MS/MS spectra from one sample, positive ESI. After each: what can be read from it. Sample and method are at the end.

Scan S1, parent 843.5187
505.2584	100
459.2507	36	C21H41NaO7P+
825.5445	11
487.2571	6
283.0387	2
441.2311	2
407.2969	2
824.7661	1
339.3463	1
ID: Ion C46H77NaO10P+, likely [M+Na]+ of C46H77O10P; structure open. Likely class: Glycerophospholipids. This scan alone may not settle the call. It comes off at 14.0 min.

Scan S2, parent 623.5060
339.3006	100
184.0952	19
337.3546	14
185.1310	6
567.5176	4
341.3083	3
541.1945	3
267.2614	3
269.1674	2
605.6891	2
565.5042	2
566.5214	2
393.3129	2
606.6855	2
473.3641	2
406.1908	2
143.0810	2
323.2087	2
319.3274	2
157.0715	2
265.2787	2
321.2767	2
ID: Tentative composition C41H67O4+. This scan alone may not settle the call. Some main peaks are unassigned, so the spectrum may be mixed. It comes off at 14.2 min.

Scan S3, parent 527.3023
527.3029	100	precursor
163.1126	65	C11H15O+
365.1974	17	C20H29O6+ (loss of C11H14O)
149.0605	12	C9H9O2+
471.2402	7	C27H35O7+ (loss of C4H8)
205.1234	5	C13H17O2+
159.0813	3	C11H11O+
305.1757	2
201.0919	2
323.1856	1
107.0497	1
231.1032	1
275.1653	1
219.1031	1
309.1352	1
163.0870	1
177.1276	1
203.0923	1
287.1650	1
249.1125	1
101.0602	1
ID: Ion C31H43O7+, likely [M+H]+ of C31H42O7; structure open. It comes off at 13.2 min.
Structure candidates, most likely first: CC(C)(C)c1cc(CCC(=O)OCC2(COC(=O)CCc3ccc(O)c(C(C)(C)C)c3)COC2)ccc1O as [M+H]+ (in silico) 17%; CC(C)(C)c1cc(CCC(=O)OCC(CO)(CO)COC(=O)CCc2ccc(O)c(C(C)(C)C)c2)ccc1O as [M+H-H2O]+ 10%; something else 73%

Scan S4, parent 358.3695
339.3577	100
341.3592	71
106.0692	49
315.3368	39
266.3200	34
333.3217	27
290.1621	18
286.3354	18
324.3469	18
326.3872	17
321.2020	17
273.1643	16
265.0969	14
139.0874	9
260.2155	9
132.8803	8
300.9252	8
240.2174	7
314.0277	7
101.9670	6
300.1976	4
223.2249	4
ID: Tentative composition C22H48NO2+. It comes off at 14.1 min.

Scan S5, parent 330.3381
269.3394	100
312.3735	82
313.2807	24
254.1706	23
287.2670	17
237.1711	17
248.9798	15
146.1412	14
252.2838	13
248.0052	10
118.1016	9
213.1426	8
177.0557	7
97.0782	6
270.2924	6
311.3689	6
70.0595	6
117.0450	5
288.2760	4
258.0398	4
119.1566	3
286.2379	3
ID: Tentative composition C20H44NO2+. Some main peaks are unassigned, so the spectrum may be mixed. It comes off at 13.8 min.

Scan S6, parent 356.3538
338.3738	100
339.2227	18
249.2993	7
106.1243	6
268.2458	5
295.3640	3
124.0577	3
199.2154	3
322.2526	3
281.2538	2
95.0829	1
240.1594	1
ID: Composition C22H46NO2+; not identified further. Some main peaks are unassigned, so the spectrum may be mixed. It comes off at 13.3 min.

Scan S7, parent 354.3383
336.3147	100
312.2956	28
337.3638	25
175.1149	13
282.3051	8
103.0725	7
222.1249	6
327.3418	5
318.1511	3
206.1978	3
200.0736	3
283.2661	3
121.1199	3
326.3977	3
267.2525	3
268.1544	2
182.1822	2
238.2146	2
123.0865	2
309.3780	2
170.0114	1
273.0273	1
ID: Tentative composition C22H44NO2+. Some main peaks are unassigned, so the spectrum may be mixed. It comes off at 13.8 min.

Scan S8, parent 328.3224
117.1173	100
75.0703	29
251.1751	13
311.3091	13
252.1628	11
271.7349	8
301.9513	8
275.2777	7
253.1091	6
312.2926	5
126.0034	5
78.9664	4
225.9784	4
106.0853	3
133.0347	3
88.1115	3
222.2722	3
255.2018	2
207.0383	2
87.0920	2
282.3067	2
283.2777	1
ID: Composition C20H42NO2+; not identified further. Some main peaks are unassigned, so the spectrum may be mixed. It comes off at 13.7 min.

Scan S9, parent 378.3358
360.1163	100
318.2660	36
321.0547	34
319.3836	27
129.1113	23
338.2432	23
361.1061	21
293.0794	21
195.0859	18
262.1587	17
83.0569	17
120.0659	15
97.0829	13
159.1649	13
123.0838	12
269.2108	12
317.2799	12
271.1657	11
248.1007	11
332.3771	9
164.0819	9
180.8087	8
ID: Composition C22H45NNaO2+; not identified further. Another ion of the same compound would help confirm this. Some main peaks are unassigned, so the spectrum may be mixed. It comes off at 14.0 min.

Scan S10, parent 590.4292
133.0867	100
291.2336	76	C19H31O2+
247.2071	41	C17H27O+
177.1132	33
165.0919	27	C10H13O2+
121.0655	19	C8H9O+
209.1192	13	C12H17O3+
493.5022	10
358.1916	8
324.0484	7
388.1125	6
147.0819	6	C10H11O+
193.1234	6	C12H17O2+
431.9116	6
188.8054	6
546.9749	6
131.0712	5	C6H11O3+
518.5709	5
173.7899	5
137.1405	5
137.1527	5
ID: Tentatively CCCCCCCCCc1ccc(OCCOCCOCCOCCOCCOCCOCCOCCO)cc1 or a related isomer (C31H56O9, [M+NH4]+). It comes off at 13.5 min.
Structure candidates for C31H56O9 [M+NH4]+, most likely first: CCCCCCCCCc1ccc(OCCOCCOCCOCCOCCOCCOCCOCCO)cc1 33%; CCC(C)CCC(CC)c1ccc(OCCOCCOCCOCCOCCOCCOCCOCCO)cc1 4%; CCCCCCC(C)(C)c1ccc(OCCOCCOCCOCCOCCOCCOCCOCCO)cc1 4%; CCCCC(CCCC)c1ccc(OCCOCCOCCOCCOCCOCCOCCOCCO)cc1 3%; something else 56%

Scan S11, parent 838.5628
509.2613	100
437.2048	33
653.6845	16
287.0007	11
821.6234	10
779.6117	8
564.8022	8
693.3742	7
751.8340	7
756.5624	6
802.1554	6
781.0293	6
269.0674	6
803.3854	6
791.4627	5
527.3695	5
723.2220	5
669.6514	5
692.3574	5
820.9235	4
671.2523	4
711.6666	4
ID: Tentative composition C46H81NO10P+. It comes off at 13.8 min.

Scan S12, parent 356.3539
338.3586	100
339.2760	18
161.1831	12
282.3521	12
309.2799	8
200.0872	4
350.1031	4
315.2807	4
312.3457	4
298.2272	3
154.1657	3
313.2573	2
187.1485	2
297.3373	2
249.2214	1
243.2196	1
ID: Composition C22H46NO2+; not identified further. Some main peaks are unassigned, so the spectrum may be mixed. It comes off at 13.8 min.

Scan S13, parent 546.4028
133.0866	100
291.2335	67	C19H31O2+
247.2068	39	C17H27O+
177.1132	37
165.0920	35	C10H13O2+
209.1185	29	C12H17O3+
403.2334	28	C20H35O8+ (loss of C9H21N)
121.0656	21	C8H9O+
335.2617	14
529.3771	13	C29H53O8+ (loss of NH3)
147.0821	11	C10H11O+
131.0716	8	C6H11O3+
376.9492	5
391.1721	5
123.1187	5
344.4082	5
136.9184	5
104.1078	5
332.8626	5
105.9941	5
145.1253	4
170.8430	4
ID: Tentatively CCCCCCCCCc1ccc(OCCOCCOCCOCCOCCOCCOCCO)cc1 or a related isomer (C29H52O8, [M+NH4]+). It comes off at 13.6 min.
Structure candidates for C29H52O8 [M+NH4]+, most likely first: CCCCCCCCCc1ccc(OCCOCCOCCOCCOCCOCCOCCO)cc1 21%; CCCCCCC(C)(C)c1ccc(OCCOCCOCCOCCOCCOCCOCCO)cc1 17%; something else 62%

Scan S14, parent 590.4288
133.0863	100
291.2333	87	C19H31O2+
247.2065	41	C17H27O+
165.0914	33	C10H13O2+
177.1127	33
121.0653	27	C8H9O+
147.0806	15	C10H11O+
209.1186	13	C12H17O3+
249.9629	8
191.1067	7	C12H15O2+
307.9686	6
273.2210	6
131.0700	6	C6H11O3+
328.0881	6
134.1721	6
566.5408	6
201.8619	5
162.1951	5
107.0712	5	C4H11O3+
137.1238	5
ID: Tentatively CCCCCCCCCc1ccc(OCCOCCOCCOCCOCCOCCOCCOCCO)cc1 or a related isomer (C31H56O9, [M+NH4]+). It comes off at 14.2 min.
Structure candidates for C31H56O9 [M+NH4]+, most likely first: CCCCCCCCCc1ccc(OCCOCCOCCOCCOCCOCCOCCOCCO)cc1 34%; CCC(C)CCC(CC)c1ccc(OCCOCCOCCOCCOCCOCCOCCOCCO)cc1 4%; CCCCCCC(C)(C)c1ccc(OCCOCCOCCOCCOCCOCCOCCOCCO)cc1 4%; CCCCC(CCCC)c1ccc(OCCOCCOCCOCCOCCOCCOCCOCCO)cc1 3%; something else 55%

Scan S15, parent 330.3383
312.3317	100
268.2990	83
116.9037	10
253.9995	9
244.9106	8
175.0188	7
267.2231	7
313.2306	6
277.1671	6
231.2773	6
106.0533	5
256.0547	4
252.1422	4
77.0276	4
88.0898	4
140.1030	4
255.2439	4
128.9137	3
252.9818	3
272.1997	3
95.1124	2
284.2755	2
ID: Tentative composition C20H44NO2+. It comes off at 13.5 min.

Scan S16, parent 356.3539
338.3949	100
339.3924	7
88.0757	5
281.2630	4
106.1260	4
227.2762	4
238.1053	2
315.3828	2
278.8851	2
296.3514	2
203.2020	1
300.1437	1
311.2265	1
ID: Composition C22H46NO2+; not identified further. Some main peaks are unassigned, so the spectrum may be mixed. It comes off at 14.2 min.

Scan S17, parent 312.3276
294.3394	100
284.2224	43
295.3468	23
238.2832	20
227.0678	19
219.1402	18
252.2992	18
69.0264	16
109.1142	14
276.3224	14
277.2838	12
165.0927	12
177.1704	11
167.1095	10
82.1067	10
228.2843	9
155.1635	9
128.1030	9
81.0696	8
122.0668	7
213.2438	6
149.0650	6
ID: Tentative composition C20H42NO+. This scan alone may not settle the call. Some main peaks are unassigned, so the spectrum may be mixed. It comes off at 14.1 min.

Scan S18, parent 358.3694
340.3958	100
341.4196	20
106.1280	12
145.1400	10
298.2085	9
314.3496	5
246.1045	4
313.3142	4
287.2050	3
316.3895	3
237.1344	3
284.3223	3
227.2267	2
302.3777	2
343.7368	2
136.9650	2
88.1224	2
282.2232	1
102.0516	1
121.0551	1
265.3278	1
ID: Composition C22H48NO2+; not identified further. This scan alone may not settle the call. Some main peaks are unassigned, so the spectrum may be mixed. It comes off at 13.4 min.

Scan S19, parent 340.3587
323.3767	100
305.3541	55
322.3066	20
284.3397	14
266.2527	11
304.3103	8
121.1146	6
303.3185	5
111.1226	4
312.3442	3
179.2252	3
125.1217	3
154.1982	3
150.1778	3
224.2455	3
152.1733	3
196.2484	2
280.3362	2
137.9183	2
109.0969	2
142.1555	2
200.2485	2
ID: Tentative composition C22H46NO+. This scan alone may not settle the call. Some main peaks are unassigned, so the spectrum may be mixed. It comes off at 14.1 min.

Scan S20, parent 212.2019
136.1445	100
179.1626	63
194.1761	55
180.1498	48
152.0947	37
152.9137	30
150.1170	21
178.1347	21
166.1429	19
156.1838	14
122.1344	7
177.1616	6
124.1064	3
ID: Tentative composition C13H26NO+. Some main peaks are unassigned, so the spectrum may be mixed. It comes off at 13.9 min.

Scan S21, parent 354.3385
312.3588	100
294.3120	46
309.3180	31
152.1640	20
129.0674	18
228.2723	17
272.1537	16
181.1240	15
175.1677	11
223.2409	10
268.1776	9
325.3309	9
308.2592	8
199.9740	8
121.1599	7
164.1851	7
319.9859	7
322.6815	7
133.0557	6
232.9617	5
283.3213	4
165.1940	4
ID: Tentative composition C22H44NO2+. This scan alone may not settle the call. Some main peaks are unassigned, so the spectrum may be mixed. It comes off at 13.4 min.

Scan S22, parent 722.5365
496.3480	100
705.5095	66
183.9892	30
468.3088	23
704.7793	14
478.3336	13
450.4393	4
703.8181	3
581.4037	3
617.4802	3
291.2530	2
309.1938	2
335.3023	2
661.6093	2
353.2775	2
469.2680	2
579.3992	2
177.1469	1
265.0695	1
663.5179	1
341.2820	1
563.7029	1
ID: Tentative composition C38H77NO9P+. This scan alone may not settle the call. It comes off at 13.7 min.

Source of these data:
Organism or sample type: Homo sapiens
Instrument: LTQ Orbitrap Velos
Preparation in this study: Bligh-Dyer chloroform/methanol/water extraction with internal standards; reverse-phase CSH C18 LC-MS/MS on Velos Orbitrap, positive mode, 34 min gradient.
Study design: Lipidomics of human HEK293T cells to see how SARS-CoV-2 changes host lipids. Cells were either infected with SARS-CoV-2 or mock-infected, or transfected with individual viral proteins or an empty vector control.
Time: 48 h
Strain: HEK293T
Treatment: viral protein orf7b plasmid
Material: cells
Dataset: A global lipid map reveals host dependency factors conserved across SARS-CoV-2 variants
